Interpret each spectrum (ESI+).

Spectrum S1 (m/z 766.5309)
(57.0707, 125) [C4H9+]
(71.0862, 295) [C5H11+]
(85.1017, 184) [C6H13+]
(87.0446, 279) [C4H7O2+]
(89.0602, 999) [C4H9O2+]
(121.0648, 70) [C8H9O+]
(131.0705, 106) [C6H11O3+]
(133.0860, 854) [C6H13O3+]
(147.0804, 69) [C10H11O+]
(165.0913, 87) [C10H13O2+]
(175.0966, 68) [C8H15O4+]
(177.1122, 267) [C8H17O4+]
(195.0031, 109)
(247.2056, 264) [C17H27O+]
(291.2319, 411) [C19H31O2+]
(335.2583, 48) [C21H35O3+]
(501.3936, 53)
(502.3996, 55)
Annotation?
[M+NH4]+ of C39H72O13; a weak lead is CCCCCCCCCc1ccc(OCCOCCOCCOCCOCCOCCOCCOCCOCCOCCOCCOCCO)cc1 or something close to it. RT 8.4 min.
Candidates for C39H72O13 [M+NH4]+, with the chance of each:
- CCCCCCCCCc1ccc(OCCOCCOCCOCCOCCOCCOCCOCCOCCOCCOCCOCCO)cc1 (33%)
- CCCCCCC(C)(C)c1ccc(OCCOCCOCCOCCOCCOCCOCCOCCOCCOCCOCCOCCO)cc1 (4%)
- none of these (63%)

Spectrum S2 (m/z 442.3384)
(57.0343, 76) [C3H5O+]
(59.0499, 999) [C3H7O+]
(115.0758, 40)
(117.0913, 699) [C6H13O2+]
(175.1329, 266) [C9H19O3+]
(233.1744, 68) [C12H25O4+]
(425.3105, 62) [C21H45O8+ (loss of NH3)]
Identity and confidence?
[M+NH4]+ of C21H44O8, probably PPG (7), CC(O)COC(C)COC(C)COC(C)COC(C)COC(C)COC(C)CO. Class: Organooxygen compounds. RT 6.2 min.
Candidates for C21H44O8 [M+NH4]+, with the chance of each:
- PPG (7), CC(O)COC(C)COC(C)COC(C)COC(C)COC(C)COC(C)CO (86%)
- CC(O)COCC(C)OCC(C)OCC(C)OCC(C)OCC(C)OCC(C)O (3%)
- none of these (11%)

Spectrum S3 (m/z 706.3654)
(81.0340, 94) [C5H5O+]
(83.0862, 78) [C6H11+]
(91.0547, 62) [C7H7+]
(95.0495, 69) [C6H7O+]
(133.1012, 79) [C10H13+]
(151.1122, 67) [C10H15O+]
(161.0964, 83) [C11H13O+]
(175.1114, 109) [C12H15O+]
(189.0911, 67) [C12H13O2+]
(193.1227, 386) [C12H17O2+]
(197.1174, 85) [C11H17O3+]
(211.1328, 860) [C12H19O3+]
(225.1117, 195) [C12H17O4+]
(267.1594, 245) [C15H23O4+]
(285.1694, 668) [C15H25O5+]
(299.1486, 856) [C15H23O6+]
(491.2654, 163)
(509.2746, 999) [C27H41O9+]
Annotation?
Tentatively the lipid MGDG 24:5;O5 (C33H52O15, [M+NH4]+). RT 6.0 min.

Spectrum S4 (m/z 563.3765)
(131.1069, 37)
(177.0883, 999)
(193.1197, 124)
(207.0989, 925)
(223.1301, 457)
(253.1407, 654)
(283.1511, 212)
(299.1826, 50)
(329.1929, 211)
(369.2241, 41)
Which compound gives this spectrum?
Candidate ion formulas, none certain: C27H56NaO10+ 0.29. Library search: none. RT 8.4 min.

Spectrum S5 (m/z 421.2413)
(177.0885, 407) [C7H9N6+]
(207.0990, 999) [C8H11N6O+]
(253.1415, 69)
(283.1510, 397) [C10H23N2O7+]
(301.1631, 74) [C11H21N6O4+]
(329.1948, 62)
Annotation?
[M+H]+ of C16H32N6O7, probably COCOCN(COC)c1nc(N(COC)COC)nc(N(COC)COC)n1. Class: Organonitrogen compounds. RT 6.6 min.
Candidates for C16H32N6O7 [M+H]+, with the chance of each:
- COCOCN(COC)c1nc(N(COC)COC)nc(N(COC)COC)n1 (75%)
- none of these (25%)

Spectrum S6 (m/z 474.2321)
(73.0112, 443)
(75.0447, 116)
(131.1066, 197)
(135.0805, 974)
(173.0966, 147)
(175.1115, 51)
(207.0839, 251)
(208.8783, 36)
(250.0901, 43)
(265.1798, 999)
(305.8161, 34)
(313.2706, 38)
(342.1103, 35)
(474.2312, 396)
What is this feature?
By mass alone: 75.0447 C3H7O2+. Candidate ion formulas, none certain: C26H36NO5S+ 0.28. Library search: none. RT 6.6 min.

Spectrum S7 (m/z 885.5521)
(533.2547, 73) [C33H33N4O3+]
(547.2338, 346) [C33H31N4O4+]
(579.2598, 64) [C34H35N4O5+]
(592.2680, 46) [C37H38NO6+]
(593.2754, 138) [C35H37N4O5+]
(606.2469, 121) [C35H34N4O6+•]
(607.2548, 999) [C35H35N4O6+]
(857.5575, 97) [C54H73N4O5+ (loss of CO)]
(867.5410, 151) [C55H71N4O5+ (loss of H2O)]
(885.5510, 176) [precursor]
What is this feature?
[M+H]+ of C55H72N4O6; a weak lead is Pheophytin-b, C=Cc1c(C)c2cc3nc(c4c5[nH]c(cc6nc(cc1[nH]2)C(C=O)=C6CC)c(C)c5C(=O)C4C(=O)OC)C(CCC(=O)OCC=C(C)CCCC(C)CCCC(C)CCCC(C)C)C3C or something close to it. Class: Tetrapyrroles and derivatives. A better scan would help confirm this. RT 8.1 min.
Candidates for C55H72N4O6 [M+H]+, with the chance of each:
- Pheophytin-b, C=Cc1c(C)c2cc3nc(c4c5[nH]c(cc6nc(cc1[nH]2)C(C=O)=C6CC)c(C)c5C(=O)C4C(=O)OC)C(CCC(=O)OCC=C(C)CCCC(C)CCCC(C)CCCC(C)C)C3C (58%)
- none of these (42%)

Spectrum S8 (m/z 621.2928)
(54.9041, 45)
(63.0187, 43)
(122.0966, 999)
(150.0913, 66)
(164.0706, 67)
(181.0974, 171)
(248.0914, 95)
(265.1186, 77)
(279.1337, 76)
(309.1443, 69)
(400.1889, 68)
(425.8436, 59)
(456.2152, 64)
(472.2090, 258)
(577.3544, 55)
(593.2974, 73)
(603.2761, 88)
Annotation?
By mass alone: 122.0966 C8H12N+. Candidate ion formulas, none certain: C36H40F3N2O4+ 0.47. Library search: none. RT 5.8 min.

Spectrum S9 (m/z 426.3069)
(55.0368, 39)
(59.0499, 367) [C3H7O+]
(63.9668, 31)
(74.0022, 30)
(75.9706, 33)
(99.9397, 32)
(103.0758, 112) [C5H11O2+]
(117.0913, 79) [C6H13O2+]
(131.0704, 999) [C6H11O3+]
(182.0416, 34)
(189.1125, 66) [C9H17O4+]
(381.2461, 49)
Which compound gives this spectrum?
Ion formula probably C20H44NO8+. RT 5.9 min.

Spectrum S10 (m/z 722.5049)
(57.0707, 116) [C4H9+]
(71.0862, 296) [C5H11+]
(85.1017, 196) [C6H13+]
(87.0446, 252) [C4H7O2+]
(89.0602, 999) [C4H9O2+]
(121.0652, 86) [C8H9O+]
(131.0703, 91) [C6H11O3+]
(133.0860, 848) [C6H13O3+]
(147.0805, 73) [C10H11O+]
(165.0910, 79) [C10H13O2+]
(175.0969, 50) [C8H15O4+]
(177.1122, 226) [C8H17O4+]
(209.1173, 46) [C12H17O3+]
(221.1379, 47) [C10H21O5+]
(247.2055, 240) [C17H27O+]
(273.2208, 46) [C19H29O+]
(291.2319, 420) [C19H31O2+]
(705.4780, 50) [C37H69O12+ (loss of NH3)]
Annotation?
[M+NH4]+ of C37H68O12; a weak lead is CCCCCCCCCc1ccc(OCCOCCOCCOCCOCCOCCOCCOCCOCCOCCOCCO)cc1 or something close to it. Class: Phenol ethers. RT 8.4 min.
Candidates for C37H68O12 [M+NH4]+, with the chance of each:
- CCCCCCCCCc1ccc(OCCOCCOCCOCCOCCOCCOCCOCCOCCOCCOCCO)cc1 (37%)
- CCCCCCC(C)(C)c1ccc(OCCOCCOCCOCCOCCOCCOCCOCCOCCOCCOCCO)cc1 (11%)
- CCC(C)CCC(CC)c1ccc(OCCOCCOCCOCCOCCOCCOCCOCCOCCOCCOCCO)cc1 (6%)
- none of these (46%)

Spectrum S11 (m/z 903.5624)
(503.2428, 117)
(515.2459, 113)
(537.2485, 252) [C32H33N4O4+]
(538.2568, 228)
(547.2404, 77)
(565.2441, 543) [C33H33N4O5+]
(575.2688, 306) [C35H35N4O4+]
(581.2778, 96) [C34H37N4O5+]
(591.2610, 121) [C35H35N4O5+]
(592.2621, 68)
(593.2756, 122) [C35H37N4O5+]
(606.2447, 72)
(607.2532, 299) [C35H35N4O6+]
(609.2636, 69)
(624.2544, 263)
(625.2642, 999) [C35H37N4O7+]
(885.5539, 183) [C55H73N4O6+ (loss of H2O)]
(903.5600, 480) [precursor]
Annotation?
[M+H]+ of C55H74N4O7; a weak lead is C=Cc1c(C)c2cc3nc(c4c5nc(cc6[nH]c(cc1[nH]2)c(C)c6CC)C(C)=C5C(=O)OC4(O)C(=O)OC)C(CCC(=O)OCC=C(C)CCCC(C)CCCC(C)CCCC(C)C)C3C or something close to it. Class: Tetrapyrroles and derivatives. RT 8.2 min.
Candidates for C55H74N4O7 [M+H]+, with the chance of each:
- C=Cc1c(C)c2cc3nc(c4c5nc(cc6[nH]c(cc1[nH]2)c(C)c6CC)C(C)=C5C(=O)OC4(O)C(=O)OC)C(CCC(=O)OCC=C(C)CCCC(C)CCCC(C)CCCC(C)C)C3C (60%)
- none of these (40%)

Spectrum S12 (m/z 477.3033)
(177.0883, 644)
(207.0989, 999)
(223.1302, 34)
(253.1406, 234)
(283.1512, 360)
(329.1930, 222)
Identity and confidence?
Formula: undetermined. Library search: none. RT 7.8 min.

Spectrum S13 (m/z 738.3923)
(67.0551, 59) [C5H7+]
(81.0338, 51) [C5H5O+]
(82.8810, 36)
(102.8777, 40)
(193.1226, 270) [C12H17O2+]
(201.9075, 49)
(203.1135, 43)
(211.1327, 545) [C12H19O3+]
(225.1121, 106) [C12H17O4+]
(267.1142, 38)
(267.1585, 271) [C15H23O4+]
(285.1703, 341) [C15H25O5+]
(296.9582, 41) [C3H5O16+]
(299.1489, 531) [C15H23O6+]
(304.2609, 47)
(414.7477, 49)
(491.2621, 274)
(509.2744, 999)
Best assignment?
Ion formula probably C34H60NO16+. RT 5.9 min.

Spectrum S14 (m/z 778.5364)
(146.9818, 370) [C2H5NaO4P+]
(184.0734, 212)
(463.2216, 32)
(500.3935, 52)
(573.4876, 221)
(595.4700, 890)
(719.4621, 637) [C39H69NaO8P+ (loss of C3H9N)]
(778.5381, 999) [precursor]
Annotation?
Ion formula probably C42H78NNaO8P+. Class: Glycerophospholipids. RT 8.3 min.

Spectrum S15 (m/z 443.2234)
(59.0499, 35) [C3H7O+]
(61.0168, 24)
(117.0917, 31) [C6H13O2+]
(207.0990, 38)
(351.1747, 35) [C13H24N6NaO4+ (loss of C3H8O3)]
(381.1852, 230) [C14H26N6NaO5+ (loss of C2H6O2)]
(383.2031, 76)
(413.2108, 113) [C15H30N6NaO6+ (loss of CH2O)]
(443.2222, 999) [precursor]
Annotation?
Ion formula probably C16H32N6NaO7+. RT 6.6 min.

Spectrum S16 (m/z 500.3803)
(57.0343, 82) [C3H5O+]
(59.0499, 999) [C3H7O+]
(115.0757, 46) [C6H11O2+]
(117.0913, 673) [C6H13O2+]
(175.1329, 271) [C9H19O3+]
(233.1746, 86) [C12H25O4+]
(483.3552, 35)
What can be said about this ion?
[M+NH4]+ of C24H50O9, probably PPG (8), CC(O)COC(C)COC(C)COC(C)COC(C)COC(C)COC(C)COC(C)CO. RT 6.6 min.
Candidates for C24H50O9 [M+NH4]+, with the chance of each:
- PPG (8), CC(O)COC(C)COC(C)COC(C)COC(C)COC(C)COC(C)COC(C)CO (72%)
- CC(O)COC(C)COC(C)COC(C)COCC(C)OCC(C)OCC(C)OCC(C)O (6%)
- none of these (22%)

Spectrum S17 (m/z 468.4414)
(62.0608, 71) [C2H8NO+]
(85.0654, 27) [C5H9O+]
(102.0918, 34) [C5H12NO+]
(123.1171, 27) [C9H15+]
(311.2943, 172) [C20H39O2+]
(328.3209, 108) [C20H42NO2+]
(368.3522, 619) [C23H46NO2+]
(412.3776, 19)
(468.4411, 999) [precursor]
What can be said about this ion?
Likely CCCCCCCCCCCCCCCCCC(=O)OCCN1C(C)(C)CC(O)CC1(C)C or a close isomer (C29H57NO3, [M+H]+). Class: Fatty Acyls. RT 7.7 min.
Candidates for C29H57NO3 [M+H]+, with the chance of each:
- CCCCCCCCCCCCCCCCCC(=O)OCCN1C(C)(C)CC(O)CC1(C)C (71%)
- none of these (29%)

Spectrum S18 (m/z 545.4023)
(163.0726, 152) [C6H7N6+]
(177.0883, 999) [C7H9N6+]
(193.1197, 102) [C8H13N6+]
(207.0989, 139) [C8H11N6O+]
(223.1302, 39)
(281.1720, 221)
(295.1877, 413)
(337.2344, 173) [C15H33N2O6+]
(367.2451, 58)
(399.2715, 114) [C18H35N6O4+]
(441.3178, 36)
What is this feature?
Ion formula probably C26H53N6O6+. RT 7.9 min.

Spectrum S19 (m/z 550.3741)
(131.1068, 61) [C7H15O2+]
(135.0805, 338) [C9H11O+]
(173.0961, 112) [C12H13O+]
(175.1118, 39)
(191.1066, 36)
(253.1434, 37)
(265.1798, 999) [C16H25O3+]
(309.2059, 129) [C18H29O4+]
Which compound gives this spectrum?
Tentatively CCCCOCCOCC(O)COc1ccc(C(C)(C)c2ccc(OCC(O)COCCCC)cc2)cc1 (C31H48O7, [M+NH4]+). Class: Benzene and substituted derivatives. RT 8.4 min.
Candidates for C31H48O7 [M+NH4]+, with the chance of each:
- CCCCOCCOCC(O)COc1ccc(C(C)(C)c2ccc(OCC(O)COCCCC)cc2)cc1 (65%)
- CC(C)COCCOCC(O)COc1ccc(C(C)(C)c2ccc(OCC(O)COCC(C)C)cc2)cc1 (in silico) (3%)
- none of these (32%)

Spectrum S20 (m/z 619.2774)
(122.0965, 999) [C8H12N+]
(150.0914, 123) [C9H12NO+]
(164.0708, 70) [C9H10NO2+]
(164.9688, 31)
(181.0973, 128) [C9H13N2O2+]
(191.0807, 49)
(261.0865, 117) [C13H13N2O4+]
(290.1027, 33)
(305.1118, 47)
(307.1284, 115) [C15H19N2O5+]
(398.1707, 108) [C21H24N3O5+]
(426.0898, 32)
(428.2167, 47) [C23H30N3O5+]
(456.2094, 41) [C31H26N3O+]
(464.1791, 61)
(470.1910, 160) [C24H28N3O7+]
(527.2654, 60)
(601.2665, 49) [C33H37N4O7+ (loss of H2O)]
Best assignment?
C33H39N4O8+; most likely C33H38N4O8 as [M+H]+. No structure assigned. RT 6.0 min.

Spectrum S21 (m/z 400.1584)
(73.0113, 171) [C3H5S+]
(135.0805, 112) [C9H11O+]
(173.0960, 31)
(191.1066, 999) [C12H15O2+]
(207.0837, 46) [C12H15OS+]
(400.1573, 219) [precursor]
Identity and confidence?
Ion formula probably C22H26NO4S+. Class: Benzene and substituted derivatives. RT 6.1 min.

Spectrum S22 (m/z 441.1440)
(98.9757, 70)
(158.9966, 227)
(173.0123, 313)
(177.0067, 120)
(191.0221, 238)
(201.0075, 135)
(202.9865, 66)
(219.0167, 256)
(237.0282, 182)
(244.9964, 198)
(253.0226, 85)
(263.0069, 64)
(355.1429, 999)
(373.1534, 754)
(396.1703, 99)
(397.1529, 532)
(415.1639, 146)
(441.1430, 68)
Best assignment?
Neutral losses: C3H2O3 to 355.1429. Candidate ion formulas, none certain: C18H25N4O7S+ 0.14. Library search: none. RT 6.0 min.

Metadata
Organism: Microgramma lycopodioides
Mass spectrometer: Orbitrap Fusion
This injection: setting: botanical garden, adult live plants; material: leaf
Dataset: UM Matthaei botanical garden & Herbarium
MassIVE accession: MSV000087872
